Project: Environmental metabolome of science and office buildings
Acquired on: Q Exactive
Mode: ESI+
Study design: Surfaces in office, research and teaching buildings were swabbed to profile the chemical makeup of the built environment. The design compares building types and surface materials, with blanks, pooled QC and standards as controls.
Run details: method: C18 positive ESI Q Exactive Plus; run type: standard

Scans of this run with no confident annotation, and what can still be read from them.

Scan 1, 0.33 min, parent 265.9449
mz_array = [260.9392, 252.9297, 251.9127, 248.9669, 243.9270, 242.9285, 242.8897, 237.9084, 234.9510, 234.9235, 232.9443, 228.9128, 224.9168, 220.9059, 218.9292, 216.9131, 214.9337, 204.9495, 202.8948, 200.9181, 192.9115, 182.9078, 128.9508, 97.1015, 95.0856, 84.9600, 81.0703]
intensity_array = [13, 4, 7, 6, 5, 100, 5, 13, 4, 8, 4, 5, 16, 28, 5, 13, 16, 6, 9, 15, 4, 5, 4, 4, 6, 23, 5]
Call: Likely inorganic or metal-containing ion. Estimated probability 0.80.

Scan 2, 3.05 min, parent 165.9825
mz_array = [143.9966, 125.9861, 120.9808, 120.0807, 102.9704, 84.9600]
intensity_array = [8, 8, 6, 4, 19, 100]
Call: Likely inorganic or metal-containing ion. Estimated probability 0.80.

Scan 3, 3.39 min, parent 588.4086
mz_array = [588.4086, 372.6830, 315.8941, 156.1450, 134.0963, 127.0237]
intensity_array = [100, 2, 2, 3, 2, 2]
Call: Best ion formula, uncertain: C30H55N5NaO5+. Another ion of the same compound would help confirm this.

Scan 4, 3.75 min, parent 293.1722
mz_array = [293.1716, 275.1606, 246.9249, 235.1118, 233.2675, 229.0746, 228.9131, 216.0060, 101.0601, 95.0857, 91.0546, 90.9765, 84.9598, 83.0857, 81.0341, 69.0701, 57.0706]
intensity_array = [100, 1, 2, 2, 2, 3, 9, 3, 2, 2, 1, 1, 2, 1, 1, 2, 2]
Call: Small ions: 101.0601 C5H9O2+, 95.0857 C7H11+, 91.0546 C7H7+, 83.0857 C6H11+, 81.0341 C5H5O+, 69.0701 C5H9+, 57.0706 C4H9+.

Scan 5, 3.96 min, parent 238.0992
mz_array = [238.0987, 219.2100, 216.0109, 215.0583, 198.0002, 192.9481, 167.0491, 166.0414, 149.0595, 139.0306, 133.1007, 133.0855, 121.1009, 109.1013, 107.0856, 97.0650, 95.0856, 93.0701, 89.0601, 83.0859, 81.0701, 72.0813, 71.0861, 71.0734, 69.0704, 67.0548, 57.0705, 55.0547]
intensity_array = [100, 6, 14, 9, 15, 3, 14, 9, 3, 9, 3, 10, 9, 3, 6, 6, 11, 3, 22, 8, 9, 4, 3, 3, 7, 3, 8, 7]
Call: Best ion formula, uncertain: C13H17ClNO+. This spectrum alone may not be enough to confirm it. Estimated probability 0.64.
Possible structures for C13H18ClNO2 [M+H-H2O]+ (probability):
Radafaxine, CC1NC(C)(C)COC1(O)c1cccc(Cl)c1: 0.36
hydroxybupropion, CC(NC(C)(C)CO)C(=O)c1cccc(Cl)c1: 0.12
none of these: 0.52
Fragment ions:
238.0987 = C13H17ClNO+ precursor
167.0491 = C9H10ClN+•
166.0414 = C9H9ClN+
139.0306 = C8H8Cl+
133.1007 = C10H13+
121.1009 = C9H13+
109.1013 = C8H13+
107.0856 = C8H11+
97.0650 = C6H9O+
95.0856 = C7H11+
93.0701 = C7H9+
83.0859 = C6H11+
81.0701 = C6H9+
72.0813 = C4H10N+
71.0861 = C5H11+
69.0704 = C5H9+
67.0548 = C5H7+
57.0705 = C4H9+
55.0547 = C4H7+

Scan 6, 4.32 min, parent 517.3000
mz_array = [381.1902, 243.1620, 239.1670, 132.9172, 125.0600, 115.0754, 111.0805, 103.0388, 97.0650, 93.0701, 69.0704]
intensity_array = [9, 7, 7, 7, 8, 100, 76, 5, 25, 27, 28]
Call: Small ions: 125.0600 C7H9O2+, 111.0805 C7H11O+, 103.0388 C4H7O3+, 97.0650 C6H9O+, 93.0701 C7H9+, 69.0704 C5H9+.

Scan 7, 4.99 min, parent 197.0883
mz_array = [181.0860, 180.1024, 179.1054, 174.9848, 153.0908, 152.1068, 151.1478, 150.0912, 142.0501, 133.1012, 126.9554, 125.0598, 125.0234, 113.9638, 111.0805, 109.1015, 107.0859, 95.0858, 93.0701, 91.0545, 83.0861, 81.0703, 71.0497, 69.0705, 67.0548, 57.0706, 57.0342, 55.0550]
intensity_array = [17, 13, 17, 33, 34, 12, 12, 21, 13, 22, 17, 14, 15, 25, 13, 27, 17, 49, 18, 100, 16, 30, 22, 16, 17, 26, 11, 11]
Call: Small ions: 133.1012 C10H13+, 71.0497 C4H7O+, 69.0705 C5H9+, 67.0548 C5H7+.

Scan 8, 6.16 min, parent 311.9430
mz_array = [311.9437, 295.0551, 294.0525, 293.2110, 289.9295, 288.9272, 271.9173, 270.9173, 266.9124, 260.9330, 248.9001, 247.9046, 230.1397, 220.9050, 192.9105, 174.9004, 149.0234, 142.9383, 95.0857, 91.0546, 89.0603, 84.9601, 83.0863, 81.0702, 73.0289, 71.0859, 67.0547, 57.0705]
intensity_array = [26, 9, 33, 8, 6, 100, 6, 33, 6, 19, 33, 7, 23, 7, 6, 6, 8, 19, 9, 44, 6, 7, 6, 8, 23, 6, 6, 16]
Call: Likely inorganic or metal-containing ion. Estimated probability 0.80.

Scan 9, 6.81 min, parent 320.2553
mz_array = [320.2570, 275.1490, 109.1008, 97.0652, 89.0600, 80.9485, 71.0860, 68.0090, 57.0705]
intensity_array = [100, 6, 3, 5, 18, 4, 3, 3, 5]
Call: Best ion formula, uncertain: C18H35NNaO2+. Another ion of the same compound would help confirm this. Estimated probability 0.53.
Fragment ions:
320.2570 = C18H35NNaO2+ precursor
109.1008 = C8H13+
97.0652 = C6H9O+
71.0860 = C5H11+
57.0705 = C4H9+

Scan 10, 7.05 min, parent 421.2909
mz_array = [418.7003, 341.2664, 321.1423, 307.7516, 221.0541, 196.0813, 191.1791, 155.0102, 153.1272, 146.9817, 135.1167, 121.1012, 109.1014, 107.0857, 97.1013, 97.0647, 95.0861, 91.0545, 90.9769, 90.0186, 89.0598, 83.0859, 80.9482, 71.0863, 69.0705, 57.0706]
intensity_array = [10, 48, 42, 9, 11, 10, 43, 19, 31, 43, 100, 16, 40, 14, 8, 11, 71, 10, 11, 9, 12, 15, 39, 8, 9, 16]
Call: Small ions: 135.1167 C10H15+, 121.1012 C9H13+, 109.1014 C8H13+, 107.0857 C8H11+, 97.1013 C7H13+, 95.0861 C7H11+, 91.0545 C7H7+, 89.0598 C4H9O2+, 83.0859 C6H11+, 71.0863 C5H11+, 69.0705 C5H9+, 57.0706 C4H9+.

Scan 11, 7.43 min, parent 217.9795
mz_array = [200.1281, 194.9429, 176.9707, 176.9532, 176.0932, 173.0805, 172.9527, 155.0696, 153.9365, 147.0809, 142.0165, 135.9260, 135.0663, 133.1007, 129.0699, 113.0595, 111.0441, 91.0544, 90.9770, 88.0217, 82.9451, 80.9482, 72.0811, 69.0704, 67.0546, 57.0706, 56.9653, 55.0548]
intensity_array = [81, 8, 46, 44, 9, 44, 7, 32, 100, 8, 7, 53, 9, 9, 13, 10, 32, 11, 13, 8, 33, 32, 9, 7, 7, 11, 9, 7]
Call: Not annotated.

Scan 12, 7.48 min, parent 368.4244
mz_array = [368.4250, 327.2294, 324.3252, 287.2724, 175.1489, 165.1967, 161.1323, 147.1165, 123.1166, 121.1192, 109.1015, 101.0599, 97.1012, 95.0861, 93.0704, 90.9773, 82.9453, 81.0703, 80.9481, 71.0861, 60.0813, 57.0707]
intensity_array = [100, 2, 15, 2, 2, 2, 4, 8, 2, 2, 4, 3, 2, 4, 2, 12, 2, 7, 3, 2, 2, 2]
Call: Small ions: 161.1323 C12H17+, 147.1165 C11H15+, 123.1166 C9H15+, 109.1015 C8H13+, 101.0599 C5H9O2+, 97.1012 C7H13+, 95.0861 C7H11+, 93.0704 C7H9+, 81.0703 C6H9+, 71.0861 C5H11+, 60.0813 C3H10N+, 57.0707 C4H9+.

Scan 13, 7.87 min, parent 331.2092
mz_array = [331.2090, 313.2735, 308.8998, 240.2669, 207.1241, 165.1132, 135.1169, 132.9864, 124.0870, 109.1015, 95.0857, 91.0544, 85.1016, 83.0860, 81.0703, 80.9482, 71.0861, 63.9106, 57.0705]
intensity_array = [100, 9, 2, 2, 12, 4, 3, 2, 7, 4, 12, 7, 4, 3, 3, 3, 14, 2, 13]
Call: Candidate ion formulas, none certain: C15H32NaO6+ (score 0.16, explains 68%). Small ions: 135.1169 C10H15+, 124.0870 C6H10N3+, 109.1015 C8H13+, 95.0857 C7H11+, 91.0544 C7H7+, 85.1016 C6H13+, 83.0860 C6H11+, 81.0703 C6H9+, 71.0861 C5H11+, 57.0705 C4H9+.

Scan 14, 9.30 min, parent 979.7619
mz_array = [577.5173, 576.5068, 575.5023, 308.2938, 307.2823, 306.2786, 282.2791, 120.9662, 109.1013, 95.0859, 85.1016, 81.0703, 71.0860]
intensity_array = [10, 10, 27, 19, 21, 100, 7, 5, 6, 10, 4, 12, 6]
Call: Small ions: 109.1013 C8H13+, 95.0859 C7H11+, 81.0703 C6H9+, 71.0860 C5H11+.

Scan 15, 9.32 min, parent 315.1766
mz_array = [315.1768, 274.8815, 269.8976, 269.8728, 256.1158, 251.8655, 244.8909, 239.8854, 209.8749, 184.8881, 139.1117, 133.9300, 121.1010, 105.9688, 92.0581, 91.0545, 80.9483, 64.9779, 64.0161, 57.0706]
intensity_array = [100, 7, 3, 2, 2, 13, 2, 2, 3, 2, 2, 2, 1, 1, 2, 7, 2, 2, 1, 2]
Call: Small ions: 121.1010 C9H13+, 91.0545 C7H7+, 57.0706 C4H9+.

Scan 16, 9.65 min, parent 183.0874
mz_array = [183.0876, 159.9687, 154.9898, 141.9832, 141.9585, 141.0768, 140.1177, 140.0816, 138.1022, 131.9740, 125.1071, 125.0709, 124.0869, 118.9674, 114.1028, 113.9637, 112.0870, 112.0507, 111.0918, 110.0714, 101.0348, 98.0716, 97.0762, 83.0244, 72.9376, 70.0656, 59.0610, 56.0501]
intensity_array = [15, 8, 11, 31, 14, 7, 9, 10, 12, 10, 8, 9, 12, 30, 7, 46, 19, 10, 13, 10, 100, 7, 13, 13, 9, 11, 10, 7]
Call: Best ion formula, uncertain: C7H11N4O2+. Estimated probability 0.56.
Fragment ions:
183.0876 = C7H11N4O2+ precursor
141.0768 = C5H9N4O+
140.0816 = C6H10N3O+
125.0709 = C6H9N2O+
124.0869 = C6H10N3+
112.0870 = C5H10N3+
112.0507 = C4H6N3O+
111.0918 = C6H11N2+
110.0714 = C5H8N3+
101.0348 = C3H5N2O2+
98.0716 = C4H8N3+
97.0762 = C5H9N2+
83.0244 = C3H3N2O+
70.0656 = C4H8N+
59.0610 = C2H7N2+
56.0501 = C3H6N+

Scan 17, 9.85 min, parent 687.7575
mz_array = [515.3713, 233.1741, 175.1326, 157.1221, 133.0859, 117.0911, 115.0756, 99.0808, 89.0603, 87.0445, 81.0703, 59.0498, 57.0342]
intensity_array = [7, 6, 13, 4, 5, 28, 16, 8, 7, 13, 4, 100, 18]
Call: Small ions: 115.0756 C6H11O2+, 99.0808 C6H11O+, 89.0603 C4H9O2+, 87.0445 C4H7O2+, 59.0498 C3H7O+, 57.0342 C3H5O+.

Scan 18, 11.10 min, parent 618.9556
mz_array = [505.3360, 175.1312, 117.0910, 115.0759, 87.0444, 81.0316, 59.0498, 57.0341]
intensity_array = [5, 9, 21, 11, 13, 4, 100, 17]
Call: Small ions: 115.0759 C6H11O2+, 87.0444 C4H7O2+, 59.0498 C3H7O+, 57.0341 C3H5O+.

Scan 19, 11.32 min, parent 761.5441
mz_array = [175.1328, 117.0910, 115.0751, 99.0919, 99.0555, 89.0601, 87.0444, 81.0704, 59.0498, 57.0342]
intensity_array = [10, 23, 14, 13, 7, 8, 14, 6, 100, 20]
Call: Small ions: 99.0919 C5H11N2+, 99.0555 C4H7N2O+, 89.0601 C4H9O2+, 87.0444 C4H7O2+, 81.0704 C6H9+, 59.0498 C3H7O+, 57.0342 C3H5O+.

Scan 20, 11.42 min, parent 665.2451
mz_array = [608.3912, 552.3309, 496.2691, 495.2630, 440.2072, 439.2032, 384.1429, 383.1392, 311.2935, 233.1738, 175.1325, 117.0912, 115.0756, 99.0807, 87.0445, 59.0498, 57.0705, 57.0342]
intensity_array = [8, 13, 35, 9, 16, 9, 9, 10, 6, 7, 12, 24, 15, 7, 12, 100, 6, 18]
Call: Small ions: 117.0912 C6H13O2+, 115.0756 C6H11O2+, 99.0807 C6H11O+, 87.0445 C4H7O2+, 59.0498 C3H7O+, 57.0705 C4H9+, 57.0342 C3H5O+.
